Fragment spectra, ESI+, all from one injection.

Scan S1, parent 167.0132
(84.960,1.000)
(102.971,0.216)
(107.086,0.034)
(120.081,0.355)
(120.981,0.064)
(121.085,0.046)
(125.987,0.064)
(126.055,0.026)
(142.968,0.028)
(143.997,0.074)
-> Reads as calcium adduct ion (CaC5H7N2O2+). This scan alone may not settle the call. tR 4.0 min.

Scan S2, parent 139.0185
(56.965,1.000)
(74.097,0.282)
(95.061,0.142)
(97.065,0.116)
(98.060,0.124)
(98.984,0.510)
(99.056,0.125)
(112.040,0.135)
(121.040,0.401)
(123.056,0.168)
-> No formula scored well. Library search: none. tR 4.0 min.

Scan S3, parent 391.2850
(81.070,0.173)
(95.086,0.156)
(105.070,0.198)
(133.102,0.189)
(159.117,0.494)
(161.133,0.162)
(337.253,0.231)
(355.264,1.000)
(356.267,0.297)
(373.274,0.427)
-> Likely cholic acid, CC(CCC(=O)O)C1CCC2C3C(O)CC4CC(O)CCC4(C)C3CC(O)C12C or a close isomer (C24H40O5, [M+H-H2O]+). tR 4.0 min.
Peaks: 373.274 C24H37O3+ (loss of H2O); 355.264 C24H35O2+ (loss of 2 H2O); 337.253 C24H33O+ (loss of 3 H2O); 161.133 C12H17+; 159.117 C12H15+; 133.102 C10H13+; 105.070 C8H9+; 95.086 C7H11+; 81.070 C6H9+
Chance of each structure: 0.35 cholic acid, CC(CCC(=O)O)C1CCC2C3C(O)CC4CC(O)CCC4(C)C3CC(O)C12C as [M+H-H2O]+; 0.04 CC(CCC(=O)O)C1CCC2C3CCC4CC(O)CCC4(C)C34OC4CC12C as [M+H]+; 0.04 3beta-Hydroxy-11-oxo-5beta-cholan-24-oic Acid, CC(CCC(=O)O)C1CCC2C3CCC4CC(O)CCC4(C)C3C(=O)CC12C as [M+H]+; 0.04 CC(CCC(=O)O)C1CCC2C3C(O)CC4CC(O)CCC4(C)C3C(O)CC12C as [M+H-H2O]+; 0.04 3alpha,12alpha,15alpha-Trihydroxy-5beta-cholan-24-oic Acid, CC(CCC(=O)O)C1CC(O)C2C3CCC4CC(O)CCC4(C)C3CC(O)C12C as [M+H-H2O]+; 0.49 other

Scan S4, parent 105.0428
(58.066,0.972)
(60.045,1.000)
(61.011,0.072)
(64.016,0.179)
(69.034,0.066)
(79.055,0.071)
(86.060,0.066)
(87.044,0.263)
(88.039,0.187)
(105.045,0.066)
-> Ion formula probably C4H6N2Na+. Another ion of the same compound would help confirm this. Some main peaks are unassigned, so the spectrum may be mixed. tR 4.0 min.

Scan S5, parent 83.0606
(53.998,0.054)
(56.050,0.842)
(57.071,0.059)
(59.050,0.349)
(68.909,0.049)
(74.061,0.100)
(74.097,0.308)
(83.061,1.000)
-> [M+H]+ of C4H6N2; best candidate, uncertain: Fomepizole, Cc1cn[nH]c1. tR 4.1 min.
Peaks: 83.061 C4H7N2+ (precursor); 56.050 C3H6N+ (loss of HCN)
Chance of each structure for C4H6N2 [M+H]+: 0.61 Fomepizole, Cc1cn[nH]c1; 0.06 4-methylimidazole, Cc1cnc[nH]1; 0.33 other

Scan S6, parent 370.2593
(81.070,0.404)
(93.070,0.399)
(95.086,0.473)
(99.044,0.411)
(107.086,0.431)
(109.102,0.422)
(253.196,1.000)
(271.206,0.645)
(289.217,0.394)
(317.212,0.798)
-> Ion formula probably C20H36NO5+. tR 4.1 min.
Peaks: 317.212 C20H29O3+ (loss of 2 H2O + NH3); 289.217 C19H29O2+ (loss of CH7NO3); 271.206 C19H27O+ (loss of CH9NO4); 253.196 C19H25+ (loss of CH11NO5); 109.102 C8H13+; 107.086 C8H11+; 99.044 C5H7O2+; 95.086 C7H11+; 93.070 C7H9+; 81.070 C6H9+

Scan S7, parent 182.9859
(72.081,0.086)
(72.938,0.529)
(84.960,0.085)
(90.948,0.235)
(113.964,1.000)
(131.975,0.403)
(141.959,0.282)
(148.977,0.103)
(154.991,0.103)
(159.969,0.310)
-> Likely inorganic or metal-containing ion. tR 4.1 min.

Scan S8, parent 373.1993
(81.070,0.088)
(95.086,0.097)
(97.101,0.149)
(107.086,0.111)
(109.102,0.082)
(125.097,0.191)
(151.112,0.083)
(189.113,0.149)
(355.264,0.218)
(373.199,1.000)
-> C20H30NaO5+; most likely C20H30O5 as [M+Na]+. No structure assigned. tR 4.1 min.
Peaks: 373.199 C20H30NaO5+ (precursor); 189.113 C9H17O4+ (loss of C11H13NaO); 151.112 C10H15O+; 125.097 C8H13O+; 109.102 C8H13+; 107.086 C8H11+; 97.101 C7H13+; 95.086 C7H11+; 81.070 C6H9+
Chance of each structure for C20H30O5 [M+Na]+: 0.10 Andrographolide, C=C1CCC2C(C)(CO)C(O)CCC2(C)C1CC=C1C(=O)OCC1O; 0.90 other

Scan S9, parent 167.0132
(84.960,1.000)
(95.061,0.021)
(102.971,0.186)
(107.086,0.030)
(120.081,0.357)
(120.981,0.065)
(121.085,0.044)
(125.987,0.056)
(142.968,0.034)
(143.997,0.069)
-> Reads as calcium adduct ion (CaC5H7N2O2+). This scan alone may not settle the call. tR 4.2 min.

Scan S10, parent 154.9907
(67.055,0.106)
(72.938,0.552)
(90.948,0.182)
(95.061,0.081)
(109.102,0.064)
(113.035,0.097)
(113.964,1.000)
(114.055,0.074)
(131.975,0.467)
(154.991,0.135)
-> Likely inorganic or metal-containing ion. tR 4.2 min.

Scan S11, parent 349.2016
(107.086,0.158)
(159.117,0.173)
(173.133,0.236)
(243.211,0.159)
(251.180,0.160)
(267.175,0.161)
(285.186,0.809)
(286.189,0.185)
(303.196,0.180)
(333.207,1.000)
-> The ion is C20H29O5+. tR 4.2 min.
Peaks: 303.196 C19H27O3+ (loss of CH2O2); 285.186 C19H25O2+ (loss of CH2O2 + H2O); 267.175 C19H23O+ (loss of CH6O4); 251.180 C19H23+ (loss of CH6O5); 243.211 C18H27+ (loss of C2H2O5); 173.133 C13H17+ (loss of C7H12O5); 159.117 C12H15+ (loss of C8H14O5); 107.086 C8H11+

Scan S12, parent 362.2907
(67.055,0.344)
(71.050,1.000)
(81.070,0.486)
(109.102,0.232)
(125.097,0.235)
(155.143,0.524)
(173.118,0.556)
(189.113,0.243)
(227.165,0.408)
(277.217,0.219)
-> Tentatively the lipid FA 19:1;O3 (C19H36O5, [M+NH4]+). tR 4.3 min.
Peaks: 277.217 C18H29O2+ (loss of CH11NO3); 189.113 C9H17O4+ (loss of C10H23NO); 173.118 C9H17O3+ (loss of C10H23NO2); 155.143 C10H19O+; 125.097 C8H13O+; 109.102 C8H13+; 81.070 C6H9+; 71.050 C4H7O+; 67.055 C5H7+

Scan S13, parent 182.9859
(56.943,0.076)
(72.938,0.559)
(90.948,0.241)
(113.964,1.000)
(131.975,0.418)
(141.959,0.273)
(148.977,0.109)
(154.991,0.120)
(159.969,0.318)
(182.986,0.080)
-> Likely inorganic or metal-containing ion. tR 4.3 min.

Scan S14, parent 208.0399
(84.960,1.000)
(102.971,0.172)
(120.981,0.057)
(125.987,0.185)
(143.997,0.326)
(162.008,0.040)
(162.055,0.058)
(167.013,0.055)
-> Reads as calcium adduct ion (CaC7H10N3O2+). tR 4.3 min.

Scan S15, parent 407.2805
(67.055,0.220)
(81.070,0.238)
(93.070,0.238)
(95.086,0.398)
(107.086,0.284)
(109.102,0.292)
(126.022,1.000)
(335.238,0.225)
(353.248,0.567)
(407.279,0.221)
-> C24H39O5+; most likely C24H38O5 as [M+H]+. No structure assigned. tR 4.4 min.
Peaks: 407.279 C24H39O5+ (precursor); 353.248 C24H33O2+ (loss of 3 H2O); 335.238 C24H31O+ (loss of H8O4); 109.102 C8H13+; 107.086 C8H11+; 95.086 C7H11+; 93.070 C7H9+; 81.070 C6H9+; 67.055 C5H7+

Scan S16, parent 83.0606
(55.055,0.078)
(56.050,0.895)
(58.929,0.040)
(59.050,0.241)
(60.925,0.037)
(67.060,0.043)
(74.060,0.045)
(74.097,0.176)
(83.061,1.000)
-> [M+H]+ of C4H6N2; best candidate, uncertain: Fomepizole, Cc1cn[nH]c1. tR 4.4 min.
Peaks: 83.061 C4H7N2+ (precursor); 56.050 C3H6N+ (loss of HCN)
Chance of each structure for C4H6N2 [M+H]+: 0.62 Fomepizole, Cc1cn[nH]c1; 0.06 4-methylimidazole, Cc1cnc[nH]1; 0.32 other

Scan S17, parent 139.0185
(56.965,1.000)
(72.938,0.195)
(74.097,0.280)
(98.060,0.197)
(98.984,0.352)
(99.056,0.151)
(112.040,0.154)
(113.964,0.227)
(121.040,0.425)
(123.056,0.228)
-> No formula scored well. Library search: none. tR 4.4 min.

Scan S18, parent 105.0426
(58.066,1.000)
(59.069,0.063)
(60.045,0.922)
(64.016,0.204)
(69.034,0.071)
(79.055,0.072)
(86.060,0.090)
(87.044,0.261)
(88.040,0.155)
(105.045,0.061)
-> The ion is C4H6N2Na+. Another ion of the same compound would help confirm this. Some main peaks are unassigned, so the spectrum may be mixed. tR 4.4 min.

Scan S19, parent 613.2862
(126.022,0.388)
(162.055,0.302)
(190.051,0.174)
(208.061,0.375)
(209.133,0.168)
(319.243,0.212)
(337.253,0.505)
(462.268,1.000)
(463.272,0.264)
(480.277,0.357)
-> The ion is C26H49N2O10S2+. tR 4.4 min.
Peaks: 208.061 C10H10NO4+; 190.051 C10H8NO3+; 162.055 C9H8NO2+; 126.022 C2H8NO3S+

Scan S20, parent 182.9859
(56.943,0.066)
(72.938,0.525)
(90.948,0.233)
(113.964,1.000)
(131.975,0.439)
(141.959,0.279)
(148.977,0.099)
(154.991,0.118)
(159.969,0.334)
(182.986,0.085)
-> Likely inorganic or metal-containing ion. tR 4.5 min.

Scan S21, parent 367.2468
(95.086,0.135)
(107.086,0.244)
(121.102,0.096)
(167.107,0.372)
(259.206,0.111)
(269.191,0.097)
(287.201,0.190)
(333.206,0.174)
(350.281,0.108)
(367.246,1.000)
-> Ion formula probably C19H36NaO5+. This scan alone may not settle the call. tR 4.5 min.
Peaks: 367.246 C19H36NaO5+ (precursor); 259.206 C18H27O+ (loss of CH9NaO4); 167.107 C10H15O2+; 107.086 C8H11+; 95.086 C7H11+
Chance of each structure for C19H36O5 [M+Na]+: 0.25 bempedoic acid, CC(C)(CCCCCC(O)CCCCCC(C)(C)C(=O)O)C(=O)O; 0.75 other

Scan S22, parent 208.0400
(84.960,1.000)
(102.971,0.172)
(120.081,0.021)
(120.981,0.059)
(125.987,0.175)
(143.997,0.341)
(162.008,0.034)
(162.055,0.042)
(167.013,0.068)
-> Reads as calcium adduct ion (CaC7H10N3O2+). tR 4.5 min.

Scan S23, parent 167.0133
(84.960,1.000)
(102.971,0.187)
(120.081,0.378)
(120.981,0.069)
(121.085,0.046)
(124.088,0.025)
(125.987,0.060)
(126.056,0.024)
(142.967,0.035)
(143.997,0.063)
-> Reads as calcium adduct ion (CaC5H7N2O2+). This scan alone may not settle the call. tR 4.5 min.

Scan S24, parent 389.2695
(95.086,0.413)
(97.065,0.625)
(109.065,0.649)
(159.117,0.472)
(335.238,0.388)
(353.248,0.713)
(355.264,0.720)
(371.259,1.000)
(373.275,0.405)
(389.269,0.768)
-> [M+H]+ of C24H36O4; a weak lead is 7alpha-hydroxy-3-oxochol-4-en-24-oate, CC(CCC(=O)O)C1CCC2C3C(O)CC4=CC(=O)CCC4(C)C3CCC12C or something close to it. tR 4.6 min.
Peaks: 389.269 C24H37O4+ (precursor); 371.259 C24H35O3+ (loss of H2O); 353.248 C24H33O2+ (loss of 2 H2O); 335.238 C24H31O+ (loss of 3 H2O); 159.117 C12H15+; 109.065 C7H9O+; 97.065 C6H9O+; 95.086 C7H11+
Chance of each structure for C24H36O4 [M+H]+: 0.09 7alpha-hydroxy-3-oxochol-4-en-24-oate, CC(CCC(=O)O)C1CCC2C3C(O)CC4=CC(=O)CCC4(C)C3CCC12C; 0.08 12beta-Hydroxy-3-oxochol-4-en-24-oic Acid, CC(CCC(=O)O)C1CCC2C3CCC4=CC(=O)CCC4(C)C3CC(O)C12C; 0.06 6beta-Hydroxy-3-oxochol-4-en-24-oic Acid, CC(CCC(=O)O)C1CCC2C3CC(O)C4=CC(=O)CCC4(C)C3CCC12C; 0.77 other

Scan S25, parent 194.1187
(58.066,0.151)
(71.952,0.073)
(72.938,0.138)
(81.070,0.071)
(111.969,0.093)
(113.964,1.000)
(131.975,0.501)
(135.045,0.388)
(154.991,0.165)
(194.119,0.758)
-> Ion formula probably C11H16NO2+. Some main peaks are unassigned, so the spectrum may be mixed. tR 4.6 min.

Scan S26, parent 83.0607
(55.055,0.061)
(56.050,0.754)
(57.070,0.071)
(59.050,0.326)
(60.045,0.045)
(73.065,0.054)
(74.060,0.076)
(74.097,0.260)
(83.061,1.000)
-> [M+H]+ of C4H6N2; best candidate, uncertain: Fomepizole, Cc1cn[nH]c1. tR 4.8 min.
Peaks: 83.061 C4H7N2+ (precursor); 56.050 C3H6N+ (loss of HCN)
Chance of each structure for C4H6N2 [M+H]+: 0.63 Fomepizole, Cc1cn[nH]c1; 0.06 4-methylimidazole, Cc1cnc[nH]1; 0.31 other

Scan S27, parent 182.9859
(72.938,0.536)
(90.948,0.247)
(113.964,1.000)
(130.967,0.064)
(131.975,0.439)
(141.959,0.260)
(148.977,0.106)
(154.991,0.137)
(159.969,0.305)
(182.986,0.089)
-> Likely inorganic or metal-containing ion. tR 4.8 min.

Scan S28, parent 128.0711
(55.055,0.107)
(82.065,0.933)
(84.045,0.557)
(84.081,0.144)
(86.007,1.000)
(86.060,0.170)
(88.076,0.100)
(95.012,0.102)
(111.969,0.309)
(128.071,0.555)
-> Ion formula probably C6H10NO2+. tR 4.9 min.
Peaks: 128.071 C6H10NO2+ (precursor); 86.060 C4H8NO+ (loss of C2H2O); 84.081 C5H10N+ (loss of CO2); 84.045 C4H6NO+ (loss of C2H4O); 82.065 C5H8N+ (loss of CH2O2); 55.055 C4H7+ (loss of C2H3NO2)

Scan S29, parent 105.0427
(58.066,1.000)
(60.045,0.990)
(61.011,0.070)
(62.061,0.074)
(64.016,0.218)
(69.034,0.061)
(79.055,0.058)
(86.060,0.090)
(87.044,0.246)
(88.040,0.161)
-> Ion formula probably C4H6N2Na+. Another ion of the same compound would help confirm this. Some main peaks are unassigned, so the spectrum may be mixed. tR 4.9 min.

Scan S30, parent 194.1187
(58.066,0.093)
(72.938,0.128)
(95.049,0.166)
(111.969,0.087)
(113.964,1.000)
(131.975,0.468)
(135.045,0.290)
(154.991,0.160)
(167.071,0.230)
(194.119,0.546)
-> Ion formula probably C11H16NO2+. Some main peaks are unassigned, so the spectrum may be mixed. tR 4.9 min.

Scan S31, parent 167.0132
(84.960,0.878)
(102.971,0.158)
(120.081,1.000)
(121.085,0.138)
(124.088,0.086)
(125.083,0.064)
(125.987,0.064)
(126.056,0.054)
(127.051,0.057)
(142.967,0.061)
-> Reads as calcium adduct ion (CaC5H7N2O2+). This scan alone may not settle the call. tR 4.9 min.

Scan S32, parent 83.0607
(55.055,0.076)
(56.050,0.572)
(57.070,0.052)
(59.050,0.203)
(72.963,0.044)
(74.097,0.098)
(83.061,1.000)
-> [M+H]+ of C4H6N2; best candidate, uncertain: Fomepizole, Cc1cn[nH]c1. Class: Azoles. tR 5.0 min.
Peaks: 83.061 C4H7N2+ (precursor); 56.050 C3H6N+ (loss of HCN)
Chance of each structure for C4H6N2 [M+H]+: 0.63 Fomepizole, Cc1cn[nH]c1; 0.06 4-methylimidazole, Cc1cnc[nH]1; 0.31 other

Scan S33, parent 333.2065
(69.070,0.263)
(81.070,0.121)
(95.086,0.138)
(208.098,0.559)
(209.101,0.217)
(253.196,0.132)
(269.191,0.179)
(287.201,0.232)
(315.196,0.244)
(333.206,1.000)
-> C20H29O4+; most likely C20H28O4 as [M+H]+. No structure assigned. tR 5.0 min.
Peaks: 333.206 C20H29O4+ (precursor); 315.196 C20H27O3+ (loss of H2O); 287.201 C19H27O2+ (loss of CH2O2); 269.191 C19H25O+ (loss of CH2O2 + H2O); 253.196 C19H25+ (loss of CH4O4); 95.086 C7H11+; 81.070 C6H9+; 69.070 C5H9+
Chance of each structure for C20H28O4 [M+H]+: 0.06 CC(C)c1ccc2c(c1)C(OO)CC1C(C)(C(=O)O)CCCC21C; 0.04 C=CC1(C)CCC2=C(C(=O)CC3C(C)(C(=O)O)CCCC23C)C1O; 0.04 C=C(C)C12C=C3CCC4C(C)(C(=O)O)CCCC4(C)C3(CC1)OO2; 0.86 other

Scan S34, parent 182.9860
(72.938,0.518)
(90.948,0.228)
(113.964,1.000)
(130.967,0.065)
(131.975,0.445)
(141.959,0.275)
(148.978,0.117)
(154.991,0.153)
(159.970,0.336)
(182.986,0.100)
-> Likely inorganic or metal-containing ion. tR 5.0 min.

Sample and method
Species: Mus musculus
MS platform: Q Exactive
Study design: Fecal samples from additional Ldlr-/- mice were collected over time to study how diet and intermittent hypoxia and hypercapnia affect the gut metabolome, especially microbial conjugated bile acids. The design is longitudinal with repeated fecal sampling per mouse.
Run details: material: feces
Data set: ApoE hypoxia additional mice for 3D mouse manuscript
